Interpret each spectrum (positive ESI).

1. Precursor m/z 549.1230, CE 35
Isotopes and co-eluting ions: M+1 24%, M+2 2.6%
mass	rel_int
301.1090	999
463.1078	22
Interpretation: Ion formula probably C25H25O14+. A better scan would help confirm this. RT 3096 s.

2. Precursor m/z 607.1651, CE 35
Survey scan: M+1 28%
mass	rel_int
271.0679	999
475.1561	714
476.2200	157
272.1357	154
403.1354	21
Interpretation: Ion formula probably C28H31O15+. A better scan would help confirm this. RT 3099 s.

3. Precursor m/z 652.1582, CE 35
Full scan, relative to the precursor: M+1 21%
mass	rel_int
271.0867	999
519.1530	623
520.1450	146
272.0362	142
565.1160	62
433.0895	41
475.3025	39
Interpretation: The ion is C29H31O17+. What was isolated is the M+1 isotope of that ion. RT 3111 s.

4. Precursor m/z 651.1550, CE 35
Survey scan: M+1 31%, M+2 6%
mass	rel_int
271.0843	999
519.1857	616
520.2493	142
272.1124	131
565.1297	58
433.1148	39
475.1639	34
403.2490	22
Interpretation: The ion is C29H31O17+. A better scan would help confirm this. Much of the strong signal is not assigned to this ion. RT 3113 s.

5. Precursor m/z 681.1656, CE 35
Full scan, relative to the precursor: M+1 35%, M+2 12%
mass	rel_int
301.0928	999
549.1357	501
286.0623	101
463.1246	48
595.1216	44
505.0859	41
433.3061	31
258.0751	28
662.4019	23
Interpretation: Ion formula probably C30H33O18+. A better scan would help confirm this. Estimated probability 0.73. RT 3120 s.
Chance of each structure for C30H32O18 [M+H]+: Chrysoeriol 7-O-(6''-malonyl-apiosyl-glucoside), COc1cc(-c2cc(=O)c3c(O)cc(OC4OC(COC(=O)CC(=O)O)C(O)C(O)C4OC4OCC(O)(CO)C4O)cc3o2)ccc1O (0.10); not listed (0.90)

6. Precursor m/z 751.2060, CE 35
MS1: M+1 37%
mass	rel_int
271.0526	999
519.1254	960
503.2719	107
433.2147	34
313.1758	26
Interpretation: Tentative formulas, best first: C28H40N4O18P+ (93% of fragment height). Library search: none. RT 3120 s.

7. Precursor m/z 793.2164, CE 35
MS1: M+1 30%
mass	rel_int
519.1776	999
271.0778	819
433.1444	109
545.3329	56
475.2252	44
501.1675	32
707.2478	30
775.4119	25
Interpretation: Ion formula probably C34H42NaO20+. A better scan would help confirm this. Estimated probability 0.80. RT 3134 s.

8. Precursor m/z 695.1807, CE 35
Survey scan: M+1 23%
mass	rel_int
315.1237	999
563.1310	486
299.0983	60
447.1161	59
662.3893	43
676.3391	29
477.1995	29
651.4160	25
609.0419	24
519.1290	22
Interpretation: Tentative formulas, best first: C25H36N4O17P+ (74% of fragment height). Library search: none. RT 3146 s.

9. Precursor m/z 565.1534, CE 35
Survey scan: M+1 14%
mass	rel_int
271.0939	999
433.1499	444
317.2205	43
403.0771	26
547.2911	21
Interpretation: Tentative formulas, best first: C24H30NaO14+ (76% of fragment height). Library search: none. RT 3159 s.

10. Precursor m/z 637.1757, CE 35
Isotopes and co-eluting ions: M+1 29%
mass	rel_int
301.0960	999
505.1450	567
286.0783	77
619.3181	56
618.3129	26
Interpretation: Ion formula probably C29H33O16+. A better scan would help confirm this. Much of the strong signal is not assigned to this ion. RT 3160 s.

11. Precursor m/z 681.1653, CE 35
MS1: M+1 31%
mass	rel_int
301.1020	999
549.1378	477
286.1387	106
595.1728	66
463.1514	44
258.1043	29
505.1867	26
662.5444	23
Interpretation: Tentative formulas, best first: C24H34N4O17P+ (84% of fragment height). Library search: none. RT 3189 s.

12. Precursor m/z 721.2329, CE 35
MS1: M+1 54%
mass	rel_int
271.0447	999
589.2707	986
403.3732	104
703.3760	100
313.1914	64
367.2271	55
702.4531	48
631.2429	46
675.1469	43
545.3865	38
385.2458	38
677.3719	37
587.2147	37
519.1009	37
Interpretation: Ion formula probably C32H42NaO17+. A better scan would help confirm this. Much of the strong signal is not assigned to this ion. RT 3205 s.

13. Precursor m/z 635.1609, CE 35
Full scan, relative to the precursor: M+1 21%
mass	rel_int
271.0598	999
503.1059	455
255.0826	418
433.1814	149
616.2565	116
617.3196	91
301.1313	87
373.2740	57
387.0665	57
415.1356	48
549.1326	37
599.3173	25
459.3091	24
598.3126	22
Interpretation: Ion formula probably C27H32NaO16+. A better scan would help confirm this. RT 3229 s.

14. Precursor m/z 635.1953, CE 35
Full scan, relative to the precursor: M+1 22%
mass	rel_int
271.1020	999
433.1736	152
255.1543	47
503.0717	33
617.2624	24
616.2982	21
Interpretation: Tentative formulas, best first: C24H36N4O14P+ (87% of fragment height). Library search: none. RT 3237 s.

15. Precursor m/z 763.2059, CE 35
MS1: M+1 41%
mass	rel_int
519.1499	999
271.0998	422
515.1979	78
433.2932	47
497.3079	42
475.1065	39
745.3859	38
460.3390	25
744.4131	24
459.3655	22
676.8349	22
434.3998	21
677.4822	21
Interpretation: Ion formula probably C33H40NaO19+. Estimated probability 0.69. RT 3238 s.
Chance of each structure for C33H40O19 [M+Na]+: CC1OC(Oc2c(-c3ccc(O)cc3)oc3cc(OC4OC(CO)C(O)C(O)C4OC4OC(C)C(O)C(O)C4O)cc(O)c3c2=O)C(O)C(O)C1O (0.10); Kaempferol-3-Glucoside-2''-Rhamnoside-7-Rhamnoside, CC1OC(Oc2cc(O)c3c(=O)c(OC4OC(CO)C(O)C(O)C4OC4OC(C)C(O)C(O)C4O)c(-c4ccc(O)cc4)oc3c2)C(O)C(O)C1O (0.07); Kaempferol-3-O-robinoside-7-O-rhamnoside, CC1OC(OCC2OC(Oc3c(-c4ccc(O)cc4)oc4cc(OC5OC(C)C(O)C(O)C5O)cc(O)c4c3=O)C(O)C(O)C2O)C(O)C(O)C1O (0.04); not listed (0.79)

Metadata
Listed for the study as a whole: Petroselinum crispum, blank sample
Mass spectrometer: LTQ-FT (Thermo Fisher Scientific)
Run details: treatment: cultivation shelf grown; organism: Petroselinum crispum; cultivar: Paramount; tissue: shoot
Data set: LC-MS analysis of parsley
Repository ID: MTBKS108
